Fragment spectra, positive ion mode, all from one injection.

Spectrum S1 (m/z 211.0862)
168.068|59 C11H8N2+•
169.071|10
181.077|3
182.085|8
183.091|31 C12H11N2+ (CO lost)
194.079|2
196.063|42 C12H8N2O+•
197.067|7
211.086|100 C13H11N2O+ (precursor)
-> Composition C13H11N2O+; not identified further. This scan alone may not settle the call. Confidence 0.98. Retention 2.8 min.

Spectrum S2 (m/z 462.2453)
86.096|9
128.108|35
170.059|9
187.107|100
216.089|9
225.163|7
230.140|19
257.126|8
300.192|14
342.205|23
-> Losses from the precursor: C6H10O5 to 300.192. By mass alone: 86.096 C5H12N+. No confident formula. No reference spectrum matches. Retention 2.3 min.

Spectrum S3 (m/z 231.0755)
104.050|11 C7H6N+
131.060|20 C8H7N2+
133.076|36 C8H9N2+ (C4H2O3 lost)
134.080|12
159.055|84 C9H7N2O+ (C3H4O2 lost)
161.071|100 C9H9N2O+ (C3H2O2 lost)
162.075|18
177.066|12 C9H9N2O2+ (C3H2O lost)
185.069|23
203.080|22 C11H11N2O2+ (CO lost)
-> Ion C12H11N2O3+, likely [M+H]+ of C12H10N2O3; structure open. This scan alone may not settle the call. Confidence 0.72. Retention 3.5 min.

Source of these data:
Species: Pseudomonas aeruginosa
Instrument: impact
Sample metadata: time: 72 h; porcine gastric mucin % w/v: 0.5; strain: PAO1; setting: static 24-well plate, 37 C; medium: SCFM3 artificial sputum medium
Title: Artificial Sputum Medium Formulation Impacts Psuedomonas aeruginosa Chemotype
Tags: artificial sputum medium, ASM, Biofilm
